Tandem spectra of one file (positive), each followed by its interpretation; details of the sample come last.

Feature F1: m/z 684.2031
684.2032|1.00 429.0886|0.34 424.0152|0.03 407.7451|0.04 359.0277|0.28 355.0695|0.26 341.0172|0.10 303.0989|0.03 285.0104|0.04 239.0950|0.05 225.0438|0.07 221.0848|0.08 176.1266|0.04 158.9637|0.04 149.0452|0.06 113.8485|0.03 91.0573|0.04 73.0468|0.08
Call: Reads as siloxane background ion. Estimated probability 0.95. Retention time: 1665 s. Energy setting: 21.

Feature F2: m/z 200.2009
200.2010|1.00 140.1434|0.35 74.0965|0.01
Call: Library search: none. No formula scored well. Retention time: 1665 s. Energy setting: 21.

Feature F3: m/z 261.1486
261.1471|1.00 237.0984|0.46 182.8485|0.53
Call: Tentative composition C16H21O3+. A better scan would help confirm this. Retention time: 1665 s. Energy setting: 21.

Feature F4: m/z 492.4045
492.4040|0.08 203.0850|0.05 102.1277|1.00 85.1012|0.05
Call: [M+H]+ of C30H53NO4; a weak lead is CCCCCCNC(=O)CCC(C)C1CCC2C3C(O)CC4CC(O)CCC4(C)C3CC(O)C12C or something close to it. A better scan would help confirm this. Estimated probability 0.57. Retention time: 1666 s. Energy setting: 21.
Peak formulas, by exact mass: m/z 85.1012 C6H13+ | m/z 102.1277 C6H16N+ | m/z 492.4040 precursor
Structure candidates for C30H53NO4 [M+H]+, most likely first: CCCCCCNC(=O)CCC(C)C1CCC2C3C(O)CC4CC(O)CCC4(C)C3CC(O)C12C (0.30) | CCCCCCNC(=O)CCC(C)C1CCC2C3C(O)C(O)C4CC(O)CCC4(C)C3CCC12C (in silico) (0.03) | not listed (0.67)

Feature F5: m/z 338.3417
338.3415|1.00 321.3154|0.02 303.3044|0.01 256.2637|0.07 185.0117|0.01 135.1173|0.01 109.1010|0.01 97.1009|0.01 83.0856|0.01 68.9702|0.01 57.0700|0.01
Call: Likely formula C22H43NO ([M+H]+, ion C22H44NO+). Estimated probability 0.73. Retention time: 1666 s. Energy setting: 21.
Peak formulas, by exact mass: m/z 57.0700 C4H9+ | m/z 83.0856 C6H11+ | m/z 97.1009 C7H13+ | m/z 109.1010 C8H13+ | m/z 135.1173 C10H15+ | m/z 256.2637 C16H34NO+ | m/z 303.3044 C22H39+ | m/z 321.3154 C22H41O+ | m/z 338.3415 precursor
Structure candidates for C22H43NO [M+H]+, most likely first: N-cyclohexylhexadecanamide, CCCCCCCCCCCCCCCC(=O)NC1CCCCC1 (0.11) | not listed (0.89)

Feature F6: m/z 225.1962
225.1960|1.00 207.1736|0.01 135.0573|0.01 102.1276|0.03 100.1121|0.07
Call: Likely formula C13H24N2O ([M+H]+, ion C13H25N2O+). Estimated probability 0.78. Retention time: 1666 s. Energy setting: 21.
Peak formulas, by exact mass: m/z 100.1121 C6H14N+ | m/z 102.1276 C6H16N+ | m/z 225.1960 precursor
Structure candidates for C13H24N2O [M+H]+, most likely first: Dicyclohexylurea, O=C(NC1CCCCC1)NC1CCCCC1 (0.36) | not listed (0.64)

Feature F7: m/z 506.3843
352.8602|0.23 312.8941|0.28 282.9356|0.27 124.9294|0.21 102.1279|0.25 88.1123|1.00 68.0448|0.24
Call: Tentative composition C30H52NO5+. A better scan would help confirm this. Estimated probability 0.73. Retention time: 1666 s. Energy setting: 21.
Peak formulas, by exact mass: m/z 88.1123 C5H14N+ | m/z 102.1279 C6H16N+

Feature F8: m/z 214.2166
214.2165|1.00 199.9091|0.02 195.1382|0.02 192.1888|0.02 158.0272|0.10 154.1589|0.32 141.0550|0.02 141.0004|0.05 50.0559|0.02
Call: Tentative composition C13H28NO+. The call may need more than this one scan. Estimated probability 0.84. Retention time: 1666 s. Energy setting: 21.
Peak formulas, by exact mass: m/z 154.1589 C10H20N+ | m/z 214.2165 precursor

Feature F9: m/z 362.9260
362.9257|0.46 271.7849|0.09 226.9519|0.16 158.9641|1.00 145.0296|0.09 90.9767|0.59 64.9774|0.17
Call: Likely salt cluster ion: C5H5O10Na6+. Estimated probability 0.94. Retention time: 1667 s. Energy setting: 21.

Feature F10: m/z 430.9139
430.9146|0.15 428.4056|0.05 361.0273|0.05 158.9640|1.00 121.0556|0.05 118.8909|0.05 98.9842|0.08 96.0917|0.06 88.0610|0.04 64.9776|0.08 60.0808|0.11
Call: Reads as inorganic or metal-containing ion. A better scan would help confirm this. Estimated probability 0.78. The spectrum may be mixed. Retention time: 1667 s. Energy setting: 21.

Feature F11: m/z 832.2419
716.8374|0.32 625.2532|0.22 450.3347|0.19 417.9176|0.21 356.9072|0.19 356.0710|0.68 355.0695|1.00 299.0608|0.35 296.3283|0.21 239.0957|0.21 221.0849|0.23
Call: Reads as siloxane background ion. Estimated probability 0.95. Retention time: 1667 s. Energy setting: 21.

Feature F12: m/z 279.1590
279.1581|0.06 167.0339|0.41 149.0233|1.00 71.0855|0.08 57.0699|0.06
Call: [M+H]+ of C16H22O4; best candidate, uncertain: MEHP, CCCCC(CC)COC(=O)c1ccccc1C(=O)O. Likely class: Benzene and substituted derivatives. Estimated probability 0.67. Retention time: 1667 s. Energy setting: 21.
Peak formulas, by exact mass: m/z 57.0699 C4H9+ | m/z 71.0855 C5H11+ | m/z 149.0233 C8H5O3+ | m/z 167.0339 C8H7O4+ | m/z 279.1581 precursor
Structure candidates for C16H22O4 [M+H]+, most likely first: MEHP, CCCCC(CC)COC(=O)c1ccccc1C(=O)O (0.67) | Octyl hydrogen phthalate, CCCCCCCCOC(=O)c1ccccc1C(=O)O (0.04) | not listed (0.29)

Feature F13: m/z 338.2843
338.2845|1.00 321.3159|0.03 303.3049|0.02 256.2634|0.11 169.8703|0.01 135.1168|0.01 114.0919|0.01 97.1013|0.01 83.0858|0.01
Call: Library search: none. No formula scored well. The spectrum may be mixed. Retention time: 1668 s. Energy setting: 21.

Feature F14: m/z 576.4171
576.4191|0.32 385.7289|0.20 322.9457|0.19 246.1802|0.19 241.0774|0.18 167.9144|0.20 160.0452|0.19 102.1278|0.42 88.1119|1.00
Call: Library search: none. No formula scored well. Retention time: 1668 s. Energy setting: 21.

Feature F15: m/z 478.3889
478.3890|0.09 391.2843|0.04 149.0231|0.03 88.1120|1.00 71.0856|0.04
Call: Tentative composition C29H52NO4+. Estimated probability 0.78. Retention time: 1668 s. Energy setting: 21.
Peak formulas, by exact mass: m/z 71.0856 C5H11+ | m/z 88.1120 C5H14N+ | m/z 391.2843 C24H39O4+ | m/z 478.3890 precursor

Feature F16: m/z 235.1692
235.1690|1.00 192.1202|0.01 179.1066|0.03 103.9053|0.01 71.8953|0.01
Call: Tentative composition C15H23O2+. Retention time: 1669 s. Energy setting: 21.

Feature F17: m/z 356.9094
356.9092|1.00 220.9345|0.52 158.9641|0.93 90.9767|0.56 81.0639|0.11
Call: Reads as inorganic or metal-containing ion. Estimated probability 0.80. Retention time: 1670 s. Energy setting: 21.

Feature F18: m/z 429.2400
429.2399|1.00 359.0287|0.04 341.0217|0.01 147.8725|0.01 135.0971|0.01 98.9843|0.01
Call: Reads as siloxane background ion. A better scan would help confirm this. Estimated probability 0.93. Retention time: 1670 s. Energy setting: 21.

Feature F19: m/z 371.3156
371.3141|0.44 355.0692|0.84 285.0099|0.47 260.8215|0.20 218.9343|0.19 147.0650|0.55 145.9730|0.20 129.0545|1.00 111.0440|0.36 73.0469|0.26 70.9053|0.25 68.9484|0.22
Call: The ion is C22H43O4+. A better scan would help confirm this. Retention time: 1670 s. Energy setting: 21.

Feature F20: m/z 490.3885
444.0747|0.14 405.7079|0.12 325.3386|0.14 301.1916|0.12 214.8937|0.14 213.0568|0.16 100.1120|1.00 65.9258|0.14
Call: Tentative composition C30H52NO4+. A better scan would help confirm this. Estimated probability 0.89. Retention time: 1671 s. Energy setting: 21.
Peak formulas, by exact mass: m/z 100.1120 C6H14N+

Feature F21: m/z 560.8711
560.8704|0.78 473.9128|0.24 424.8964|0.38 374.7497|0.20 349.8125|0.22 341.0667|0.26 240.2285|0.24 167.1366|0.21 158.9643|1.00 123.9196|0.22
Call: Reads as inorganic or metal-containing ion. Estimated probability 0.65. The spectrum may be mixed. Retention time: 1671 s. Energy setting: 21.

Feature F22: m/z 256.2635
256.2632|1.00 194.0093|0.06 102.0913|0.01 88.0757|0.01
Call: The ion is C16H34NO+. Retention time: 1671 s. Energy setting: 21.

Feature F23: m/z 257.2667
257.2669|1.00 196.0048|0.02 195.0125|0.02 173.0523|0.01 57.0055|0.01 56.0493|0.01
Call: The ion is C16H34NO+. The selected precursor is its M+1 isotope peak. Retention time: 1672 s. Energy setting: 21.

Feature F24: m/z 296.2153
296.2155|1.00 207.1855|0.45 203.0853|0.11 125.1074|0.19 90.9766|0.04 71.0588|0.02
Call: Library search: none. Formula candidates: C16H30N3S+ (score 0.53, explains 63%). Under C16H30N3S+: fragment formulas: 207.1855 C13H23N2+, 125.1074 C7H13N2+. Retention time: 1672 s. Energy setting: 21.

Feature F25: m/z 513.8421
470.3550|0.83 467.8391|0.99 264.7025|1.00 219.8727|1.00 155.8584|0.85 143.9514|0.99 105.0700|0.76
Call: Reads as inorganic or metal-containing ion. Estimated probability 0.65. Retention time: 1672 s. Energy setting: 21.

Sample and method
Organism or sample type: Homo sapiens; human cytomegalovirus
Instrument: Thermo Orbitrap Exploris 240
Sample: treatment: HCMV infection with vehicle (water); time: 72 hours post infection; method: positive mode, reversed phase C18; material: cultured primary fibroblast cells; strain: primary human foreskin fibroblasts (HFF); chromatography: Reversed phase; Phenomenex Kinetex C18 (100 x 2.1mm,2.6um)
Dataset: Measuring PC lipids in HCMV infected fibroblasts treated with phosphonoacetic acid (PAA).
